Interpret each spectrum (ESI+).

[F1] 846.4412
strong (>30%): 119.0833 415.2117 [C27H29NO3+•] 437.1913 [C26H29O6+]
medium (5-30%): 129.0532 [C6H9O3+] 135.0784 136.0875 281.1371 [C15H21O5+] 416.2115 [C16H34NO11+] 417.2159 432.2323
weak (<5%): 120.0914 147.0662 282.1387
Interpretation: Tentative composition C48H64NO12+. This ion alone may not settle the call. Confidence 0.70. Observed at 6.1 min.

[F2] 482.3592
strong (>30%): 104.1049 124.9989 [C2H6O4P+] 184.0712
medium (5-30%): 181.0236 185.0757 240.0960 339.2880 [C21H39O3+ (loss of C3H14NO3P)] 340.2907 421.2078 480.3425 482.3559 [precursor]
weak (<5%): 86.0922 105.1072 308.2864 313.2734 399.1792
Interpretation: Tentative composition C24H53NO6P+. This ion alone may not settle the call. Confidence 0.83. Observed at 6.9 min.

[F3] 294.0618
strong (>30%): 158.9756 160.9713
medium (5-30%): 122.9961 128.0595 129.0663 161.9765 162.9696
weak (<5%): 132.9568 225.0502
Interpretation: Tentative composition C16H16Cl2N+. The selected precursor is its M+2 isotope peak. Confidence 0.69. Observed at 4.9 min.

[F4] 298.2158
strong (>30%): 159.0654 172.0742 [C11H10NO+ (loss of C9H18)]
medium (5-30%): 160.0757 173.0782 186.0885 198.0913 298.2152 [precursor]
weak (<5%): 130.0595 177.0586 185.0807 191.0578 197.0803 226.1280
Interpretation: C20H28NO+; most likely C20H27NO as [M+H]+. No structure assigned. Likely class: Quinolines and derivatives. A better scan would help confirm this. Confidence 0.91. Observed at 6.5 min.
Structure candidates for C20H27NO [M+H]+, most likely first: 2-[(E)-undec-1-enyl]-1H-quinolin-4-one, CCCCCCCCCC=Cc1cc(O)c2ccccc2n1 (0.44) | 2-octyl-1-prop-1-enylquinolin-4-one, CC=Cn1c(CCCCCCCC)cc(=O)c2ccccc21 (0.03) | other (0.53)

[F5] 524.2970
strong (>30%): 339.2861 [C21H39O3+ (loss of C3H8NO6P)]
medium (5-30%): 84.0878 97.0609 97.0986 98.9864 105.0675 121.1042 135.1109 149.1293 184.0717 265.2525 340.2835 [C20H38NO3+ (loss of C4H9O6P)] 341.3006 352.2813 [C21H38NO3+ (loss of C3H9O6P)]
weak (<5%): 95.0847 [C7H11+] 116.9915 122.1005 242.0414 [C6H13NO7P+] 247.2490 354.2974 [C21H40NO3+ (loss of C3H7O6P)] 413.7175 461.0314
Interpretation: C24H47NO9P+; most likely C24H46NO9P as [M+H]+. No structure assigned. Confidence 0.90. Observed at 6.7 min.

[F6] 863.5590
strong (>30%): 603.5329 [C39H71O4+] 604.5356 605.5461 [C39H73O4+]
medium (5-30%): 121.1011 [C9H13+] 143.1224 184.0700 207.9951 239.2349 [C16H31O+] 265.9671 311.1933 313.2650 337.2745 424.6957 482.2809 494.2377 577.2923 [C24H50O13P+] 600.5269 601.5093 606.5565 735.1378 754.9344 839.4230
Interpretation: Tentative composition C45H84O13P+. Confidence 0.64. Observed at 6.9 min.

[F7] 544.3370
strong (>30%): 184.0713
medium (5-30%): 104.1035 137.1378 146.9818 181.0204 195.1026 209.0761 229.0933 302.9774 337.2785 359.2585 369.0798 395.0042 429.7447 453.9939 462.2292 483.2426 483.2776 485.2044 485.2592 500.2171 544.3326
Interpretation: C28H51NO7P+; most likely C28H50NO7P as [M+H]+. No structure assigned. Likely class: Glycerophospholipids. Confidence 0.86. Observed at 6.5 min.

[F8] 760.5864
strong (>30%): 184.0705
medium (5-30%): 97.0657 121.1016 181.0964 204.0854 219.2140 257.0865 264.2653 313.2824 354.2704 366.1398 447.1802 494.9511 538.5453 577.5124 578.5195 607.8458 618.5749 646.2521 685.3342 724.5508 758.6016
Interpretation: The ion is C42H83NO8P+. A better scan would help confirm this. Observed at 6.3 min.

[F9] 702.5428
strong (>30%): 184.0727 337.2708 [C21H37O3+] 338.2766 339.2891 [C21H39O3+]
medium (5-30%): 121.0628 124.0455 147.1151 [C11H15+] 184.1056 185.0769 243.1298 252.2685 257.2497 263.2331 282.2774 [C18H36NO+] 285.9533 299.1484 304.2592 340.2964 [C24H38N+] 341.2902 364.2603 365.2526 691.8953
Interpretation: Tentative composition C39H77NO7P+. Likely class: Glycerophospholipids. Confidence 0.80. Observed at 6.6 min.

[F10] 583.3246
strong (>30%): 155.0101
medium (5-30%): 95.0802 123.0389 156.0127 219.2041 240.0980 243.0246 [C11H8NaO5+] 261.0460 261.1443 [C14H22NaO3+] 267.2682 283.1336 285.1309 [C14H21O6+] 285.9585 337.1018 [C18H18NaO5+] 341.2965 342.3083 345.2508 365.2724 371.6872 381.1890 [C20H29O7+] 430.3260 468.1034
Interpretation: Tentative composition C32H48NaO8+. A better scan would help confirm this. Confidence 0.81. Observed at 7.1 min.

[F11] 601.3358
strong (>30%): 341.3044 [C21H41O3+]
medium (5-30%): 155.0090 [C3H8O5P+] 342.3080
weak (<5%): 98.9830 173.0200 261.0428 267.2664 [C18H35O+]
Interpretation: Tentatively the lipid LPI 18:0 (C27H53O12P, [M+H]+). Confidence 0.69. Observed at 7.1 min.

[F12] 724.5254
strong (>30%): 184.0704 337.2729 [C21H37O3+] 361.2728 [C23H37O3+]
medium (5-30%): 93.0683 107.0843 [C8H11+] 129.0518 161.1312 [C12H17+] 185.0698 191.1798 203.1765 269.2286 279.2673 [C19H35O+] 330.2830 338.2753 339.2885 [C21H39O3+] 362.2747 363.2849 364.2578 [C18H39NO4P+] 365.2660 [C22H37O4+] 407.1807 583.4950 585.5229 [C39H69O3+ (loss of C2H6NO4P)]
Interpretation: Likely the lipid PE O-36:5 (C41H74NO7P, [M+H]+). Confidence 0.85. Observed at 6.8 min.

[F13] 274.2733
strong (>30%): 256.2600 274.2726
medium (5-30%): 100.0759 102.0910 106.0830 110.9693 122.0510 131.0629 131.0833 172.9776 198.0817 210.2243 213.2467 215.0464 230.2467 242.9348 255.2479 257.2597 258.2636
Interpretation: The ion is C16H36NO2+. Observed at 5.7 min.

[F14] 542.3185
strong (>30%): 184.0721
medium (5-30%): 146.9792 337.2732 [C21H37O3+] 338.2802 361.2021 479.1944 483.2509
weak (<5%): 86.0941 125.1311 [C9H17+] 129.1030 134.0562 [C6H9NNaO+] 136.9310 147.9810 167.9781 176.9858 250.1859 310.0652 340.0271 368.2520 [C17H39NO5P+ (loss of C9H11NaO2)] 503.2977 510.2150 511.4496
Interpretation: Tentative composition C26H50NNaO7P+. Confidence 0.56. Observed at 6.4 min.

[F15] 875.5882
strong (>30%): 438.2961
medium (5-30%): 120.0802 [C8H10N+] 184.0721 266.2823 [C18H36N+] 284.2926 [C18H38NO+] 420.2887 [C28H38NO2+] 422.2954 439.2981 440.3069 503.1782 544.3355 601.5134 854.8325 873.4819
weak (<5%): 131.0840 [C10H11+] 460.2788 [C23H43NO6P+] 502.3245 534.7727 537.2142 581.2991 600.4976 613.5534
Interpretation: Tentative composition C42H89N2O12P2+. This ion alone may not settle the call. Confidence 0.71. Observed at 6.9 min.

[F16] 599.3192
strong (>30%): 282.2768 283.2808 339.2866 [C21H39O3+] 340.2951
medium (5-30%): 86.0971 109.0277 [C6H5O2+] 110.1026 124.9323 144.0721 155.0109 183.0058 211.1279 221.1237 243.0267 [C13H7O5+] 252.2673 261.0449 262.0408 341.3068 419.3037 478.3937 524.2657 563.3085
Interpretation: Tentatively the lipid LPI 18:1 (C27H51O12P, [M+H]+). A better scan would help confirm this. Confidence 0.69. Observed at 6.6 min.

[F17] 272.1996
strong (>30%): 159.0666 [C10H9NO+•] 172.0743 [C11H10NO+ (loss of C7H16)] 272.2005 [precursor]
medium (5-30%): 130.0622 158.0591 [C10H8NO+ (loss of C8H18)] 160.0698 173.0805 184.0747 185.0814
weak (<5%): 120.0457 168.0804 186.0907 [C12H12NO+ (loss of C6H14)]
Interpretation: Tentatively 2-Nonylquinolin-4(1h)-One, CCCCCCCCCc1cc(=O)c2ccccc2[nH]1 (C18H25NO, [M+H]+). Likely class: Quinolines and derivatives. Confidence 0.63. Observed at 6.2 min.
Structure candidates for C18H25NO [M+H]+, most likely first: 2-Nonylquinolin-4(1h)-One, CCCCCCCCCc1cc(=O)c2ccccc2[nH]1 (0.63) | 3-methyl-2-octyl-1H-quinolin-4-one, CCCCCCCCc1[nH]c2ccccc2c(=O)c1C (0.04) | other (0.33)

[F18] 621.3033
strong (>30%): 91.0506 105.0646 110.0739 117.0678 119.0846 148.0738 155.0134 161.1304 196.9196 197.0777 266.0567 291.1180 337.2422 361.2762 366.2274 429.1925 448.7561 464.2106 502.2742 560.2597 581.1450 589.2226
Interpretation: Tentative composition C29H50O12P+. A better scan would help confirm this. Much of the strong signal is not assigned to this ion. Observed at 6.2 min.

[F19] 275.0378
strong (>30%): 158.9747 [C7H5Cl2+ (loss of C9H8)] 160.9719
medium (5-30%): 122.9978 124.0051 128.0601 129.0678 159.9779
weak (<5%): 124.9957 132.9592 162.0210
Interpretation: Tentative composition C16H13Cl2+. This ion alone may not settle the call. Confidence 0.74. Observed at 5.1 min.

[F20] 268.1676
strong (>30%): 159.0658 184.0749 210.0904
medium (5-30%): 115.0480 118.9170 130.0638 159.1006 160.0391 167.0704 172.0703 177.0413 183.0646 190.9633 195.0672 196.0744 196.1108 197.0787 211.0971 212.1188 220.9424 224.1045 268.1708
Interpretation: Small ions: 130.0638 C9H8N+. Formula: undetermined. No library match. Observed at 6.0 min.

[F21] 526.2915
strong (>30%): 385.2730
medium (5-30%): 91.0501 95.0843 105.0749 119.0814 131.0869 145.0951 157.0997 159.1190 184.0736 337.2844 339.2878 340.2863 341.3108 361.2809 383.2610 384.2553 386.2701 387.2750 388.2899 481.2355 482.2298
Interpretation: Tentative composition C27H45NO7P+. Observed at 6.4 min.

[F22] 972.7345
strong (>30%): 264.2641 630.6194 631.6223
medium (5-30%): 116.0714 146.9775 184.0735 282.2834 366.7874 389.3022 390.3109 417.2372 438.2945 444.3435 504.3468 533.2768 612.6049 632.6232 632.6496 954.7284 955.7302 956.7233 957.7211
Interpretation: The ion is C54H102NO13+. Observed at 6.9 min.

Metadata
Organism or sample type: Homo sapiens
Mass spectrometer: maXis
Study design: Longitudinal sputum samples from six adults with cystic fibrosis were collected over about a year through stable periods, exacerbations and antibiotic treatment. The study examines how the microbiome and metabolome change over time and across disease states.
Sample metadata: method: Bruker maXis Impact II, C18 reversed-phase LC-MS/MS; material: sputum; extract: ethyl acetate and methanol; clinical group: cystic fibrosis
Study: Longitudinal CF Sputum Samples
Repository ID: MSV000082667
